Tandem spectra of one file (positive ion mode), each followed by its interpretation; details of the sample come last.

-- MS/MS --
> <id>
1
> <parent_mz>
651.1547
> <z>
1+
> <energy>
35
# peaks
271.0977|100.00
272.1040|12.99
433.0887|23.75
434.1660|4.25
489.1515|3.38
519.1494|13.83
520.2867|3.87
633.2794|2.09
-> Tentative composition C29H31O17+. A better scan would help confirm this. (p = 0.79). tR 46.7 min.
Peak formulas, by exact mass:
271.0977 C16H15O4+
519.1494 C25H27O12+
Possible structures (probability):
O=C(O)CC(=O)OCC1OC(Oc2cc3c(O)cc(O)cc3[o+]c2-c2ccc(O)cc2)C(OC2OCC(O)C(O)C2O)C(O)C1O as [M]+ (11%)
Malonylapiin, O=C(O)CC(=O)OCC1OC(Oc2cc(O)c3c(=O)cc(-c4ccc(O)cc4)oc3c2)C(OC2OCC(O)(CO)C2O)C(O)C1O as [M+H]+ (4%)
something else (85%)

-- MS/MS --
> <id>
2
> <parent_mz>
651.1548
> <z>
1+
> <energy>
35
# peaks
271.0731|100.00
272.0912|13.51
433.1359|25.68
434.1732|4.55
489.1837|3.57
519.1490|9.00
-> Tentative composition C29H31O17+. A better scan would help confirm this. tR 46.7 min.

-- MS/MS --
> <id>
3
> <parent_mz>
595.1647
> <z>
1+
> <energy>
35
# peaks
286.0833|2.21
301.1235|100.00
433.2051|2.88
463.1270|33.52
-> Ion formula C27H31O15+; adduct and structure open. A better scan would help confirm this. (p = 0.95). tR 46.7 min.
Peak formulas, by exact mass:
301.1235 C21H17O2+
Possible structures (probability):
Peonidin 3-O-sambubioside, COc1cc(-c2[o+]c3cc(O)cc(O)c3cc2OC2OC(CO)C(O)C(O)C2OC2OCC(O)C(O)C2O)ccc1O as [M]+ (5%)
COc1cc(-c2[o+]c3cc(O)cc(O)c3cc2OC2OC(CO)C(OC3OC(CO)C(O)C3O)C(O)C2O)ccc1O as [M]+ (3%)
COc1ccc(-c2cc(=O)c3c(O)cc(OC4OC(CO)C(OC5OCC(O)C(O)C5O)C(O)C4O)cc3o2)cc1O as [M+H]+ (3%)
COc1cc(-c2[o+]c3cc(O)cc(O)c3cc2OC2OC(CO)C(OC3OCC(O)C(O)C3O)C(O)C2O)ccc1O as [M]+ (3%)
something else (86%)

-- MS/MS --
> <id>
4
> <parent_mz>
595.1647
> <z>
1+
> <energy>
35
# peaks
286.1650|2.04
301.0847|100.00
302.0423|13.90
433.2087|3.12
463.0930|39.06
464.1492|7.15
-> Ion formula C27H31O15+; adduct and structure open. A better scan would help confirm this. (p = 0.95). tR 46.7 min.
Peak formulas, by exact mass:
301.0847 C20H13O3+
302.0423 C15H10O7+•

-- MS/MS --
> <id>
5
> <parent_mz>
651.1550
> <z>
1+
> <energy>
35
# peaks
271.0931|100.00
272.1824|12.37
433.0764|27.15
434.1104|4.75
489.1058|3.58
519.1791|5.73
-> Tentative composition C29H31O17+. A better scan would help confirm this. Much of the strong signal is not assigned to this ion. tR 46.7 min.

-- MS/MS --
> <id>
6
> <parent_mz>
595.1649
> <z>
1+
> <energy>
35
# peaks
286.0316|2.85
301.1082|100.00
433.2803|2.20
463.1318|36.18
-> Ion formula C27H31O15+; adduct and structure open. A better scan would help confirm this. (p = 0.95). tR 46.7 min.
Peak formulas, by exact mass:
301.1082 C17H17O5+

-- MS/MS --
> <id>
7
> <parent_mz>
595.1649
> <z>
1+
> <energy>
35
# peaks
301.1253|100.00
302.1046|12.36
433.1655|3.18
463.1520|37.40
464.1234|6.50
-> Ion formula C27H31O15+; adduct and structure open. A better scan would help confirm this. tR 46.8 min.

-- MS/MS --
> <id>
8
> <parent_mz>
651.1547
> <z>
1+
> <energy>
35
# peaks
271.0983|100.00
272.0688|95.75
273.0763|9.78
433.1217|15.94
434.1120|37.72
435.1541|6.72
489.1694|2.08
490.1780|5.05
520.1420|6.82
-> Tentative composition C29H31O17+. A better scan would help confirm this. tR 46.8 min.

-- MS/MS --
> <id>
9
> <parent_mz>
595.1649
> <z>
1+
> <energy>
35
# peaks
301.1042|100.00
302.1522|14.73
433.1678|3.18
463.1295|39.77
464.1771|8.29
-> Ion formula C27H31O15+; adduct and structure open. A better scan would help confirm this. tR 46.8 min.

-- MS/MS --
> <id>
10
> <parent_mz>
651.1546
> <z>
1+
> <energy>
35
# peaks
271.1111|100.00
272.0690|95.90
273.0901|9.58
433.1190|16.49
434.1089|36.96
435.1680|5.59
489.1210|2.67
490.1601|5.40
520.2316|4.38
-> Tentative composition C29H31O17+. A better scan would help confirm this. (p = 0.83). tR 46.8 min.
Peak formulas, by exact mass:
271.1111 C20H15O+
272.0690 C15H12O5+•
273.0901 C19H13O2+
Possible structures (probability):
Apigenin 7-O-(6''-malonyl-apiosyl-glucoside), O=C(O)CC(=O)OCC1OC(OCC2OC(Oc3cc(O)c4c(=O)cc(-c5ccc(O)cc5)oc4c3)C(O)C(O)C2O)C(O)C1O as [M+H]+ (19%)
O=C(O)CC(=O)OCC1OC(Oc2cc3c(O)cc(O)cc3[o+]c2-c2ccc(O)cc2)C(OC2OCC(O)C(O)C2O)C(O)C1O as [M]+ (7%)
Malonylapiin, O=C(O)CC(=O)OCC1OC(Oc2cc(O)c3c(=O)cc(-c4ccc(O)cc4)oc3c2)C(OC2OCC(O)(CO)C2O)C(O)C1O as [M+H]+ (6%)
something else (68%)

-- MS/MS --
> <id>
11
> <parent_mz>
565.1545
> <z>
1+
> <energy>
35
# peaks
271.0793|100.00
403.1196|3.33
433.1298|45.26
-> Tentative composition C26H29O14+. A better scan would help confirm this. tR 46.8 min.

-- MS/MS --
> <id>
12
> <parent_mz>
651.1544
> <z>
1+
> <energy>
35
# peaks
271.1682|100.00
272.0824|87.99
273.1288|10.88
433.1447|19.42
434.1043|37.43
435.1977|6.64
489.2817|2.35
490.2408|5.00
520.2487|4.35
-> Tentative composition C29H31O17+. A better scan would help confirm this. (p = 0.83). tR 46.8 min.
Peak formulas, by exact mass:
271.1682 C18H23O2+
272.0824 C19H12O2+•
434.1043 C17H22O13+•
Possible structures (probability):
Apigenin 7-O-(6''-malonyl-apiosyl-glucoside), O=C(O)CC(=O)OCC1OC(OCC2OC(Oc3cc(O)c4c(=O)cc(-c5ccc(O)cc5)oc4c3)C(O)C(O)C2O)C(O)C1O as [M+H]+ (19%)
O=C(O)CC(=O)OCC1OC(Oc2cc3c(O)cc(O)cc3[o+]c2-c2ccc(O)cc2)C(OC2OCC(O)C(O)C2O)C(O)C1O as [M]+ (7%)
Malonylapiin, O=C(O)CC(=O)OCC1OC(Oc2cc(O)c3c(=O)cc(-c4ccc(O)cc4)oc3c2)C(OC2OCC(O)(CO)C2O)C(O)C1O as [M+H]+ (6%)
something else (68%)

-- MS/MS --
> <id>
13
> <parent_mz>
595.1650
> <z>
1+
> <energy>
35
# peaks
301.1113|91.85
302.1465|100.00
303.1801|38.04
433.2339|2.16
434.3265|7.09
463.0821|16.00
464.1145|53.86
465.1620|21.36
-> Ion formula C27H31O15+; adduct and structure open. A better scan would help confirm this. tR 46.8 min.

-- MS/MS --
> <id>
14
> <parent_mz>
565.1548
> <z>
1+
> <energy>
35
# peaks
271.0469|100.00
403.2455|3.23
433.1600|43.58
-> Tentative composition C26H29O14+. A better scan would help confirm this. tR 46.8 min.

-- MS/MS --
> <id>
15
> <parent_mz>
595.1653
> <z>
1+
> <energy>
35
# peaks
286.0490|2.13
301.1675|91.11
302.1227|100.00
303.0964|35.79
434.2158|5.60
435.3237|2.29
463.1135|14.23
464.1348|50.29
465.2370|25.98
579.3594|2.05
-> Ion formula C27H31O15+; adduct and structure open. A better scan would help confirm this. tR 46.8 min.

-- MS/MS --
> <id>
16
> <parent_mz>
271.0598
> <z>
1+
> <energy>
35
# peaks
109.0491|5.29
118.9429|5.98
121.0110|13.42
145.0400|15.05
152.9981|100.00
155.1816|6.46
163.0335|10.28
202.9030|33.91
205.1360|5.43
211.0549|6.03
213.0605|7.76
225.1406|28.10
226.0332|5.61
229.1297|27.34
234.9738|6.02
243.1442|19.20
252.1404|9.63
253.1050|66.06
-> Tentative composition C15H11O5+. Possibly formed in the source. Much of the strong signal is not assigned to this ion. tR 46.9 min.

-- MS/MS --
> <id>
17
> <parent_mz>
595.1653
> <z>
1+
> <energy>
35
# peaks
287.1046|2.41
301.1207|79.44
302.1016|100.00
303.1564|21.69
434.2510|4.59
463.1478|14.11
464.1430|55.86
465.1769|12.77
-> Ion formula C27H31O15+; adduct and structure open. A better scan would help confirm this. tR 46.9 min.

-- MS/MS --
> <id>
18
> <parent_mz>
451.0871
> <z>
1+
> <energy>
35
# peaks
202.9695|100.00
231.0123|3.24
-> Likely inorganic or metal-containing ion. (p = 0.65). tR 46.9 min.

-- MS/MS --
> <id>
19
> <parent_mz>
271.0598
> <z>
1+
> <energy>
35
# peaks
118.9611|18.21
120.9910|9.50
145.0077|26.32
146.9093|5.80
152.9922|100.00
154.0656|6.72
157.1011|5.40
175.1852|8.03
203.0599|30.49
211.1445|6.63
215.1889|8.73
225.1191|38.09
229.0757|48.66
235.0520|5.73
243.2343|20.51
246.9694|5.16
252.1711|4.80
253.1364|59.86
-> Tentative composition C15H11O5+. Possibly formed in the source. Much of the strong signal is not assigned to this ion. tR 47.0 min.

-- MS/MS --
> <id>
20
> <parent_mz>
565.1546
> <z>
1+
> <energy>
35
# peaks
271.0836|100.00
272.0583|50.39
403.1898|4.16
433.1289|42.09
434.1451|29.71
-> Tentative composition C26H29O14+. A better scan would help confirm this. tR 47.0 min.

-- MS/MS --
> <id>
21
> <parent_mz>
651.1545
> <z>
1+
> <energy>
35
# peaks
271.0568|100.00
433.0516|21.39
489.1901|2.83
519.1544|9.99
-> Ranked ion formulas (unconfirmed): C40H25F2N2O3S+ 0.20. tR 47.1 min.

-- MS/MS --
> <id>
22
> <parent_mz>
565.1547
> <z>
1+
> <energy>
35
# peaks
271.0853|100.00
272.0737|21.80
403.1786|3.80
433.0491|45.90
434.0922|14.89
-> Tentative composition C26H29O14+. A better scan would help confirm this. Much of the strong signal is not assigned to this ion. tR 47.1 min.

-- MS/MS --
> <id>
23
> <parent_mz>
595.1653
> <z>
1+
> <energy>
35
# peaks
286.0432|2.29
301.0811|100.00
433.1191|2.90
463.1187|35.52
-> Tentative composition C27H31O15+. A better scan would help confirm this. Much of the strong signal is not assigned to this ion. tR 47.1 min.

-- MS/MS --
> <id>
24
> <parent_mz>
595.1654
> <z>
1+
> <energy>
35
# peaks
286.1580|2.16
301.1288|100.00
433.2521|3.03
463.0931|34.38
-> Tentative composition C27H31O15+. A better scan would help confirm this. (p = 0.85). tR 47.1 min.
Peak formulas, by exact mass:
301.1288 C14H21O7+

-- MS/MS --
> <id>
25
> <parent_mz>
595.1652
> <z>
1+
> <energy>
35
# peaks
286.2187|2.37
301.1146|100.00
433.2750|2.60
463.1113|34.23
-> Ion formula C27H31O15+; adduct and structure open. A better scan would help confirm this. tR 47.1 min.

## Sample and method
Listed for the study as a whole: Petroselinum crispum, blank sample
Instrument: LTQ-FT (Thermo Fisher Scientific)
Sample: organism: Petroselinum crispum; tissue: shoot; cultivar: Paramount
Study: LC-MS analysis of parsley
Accession: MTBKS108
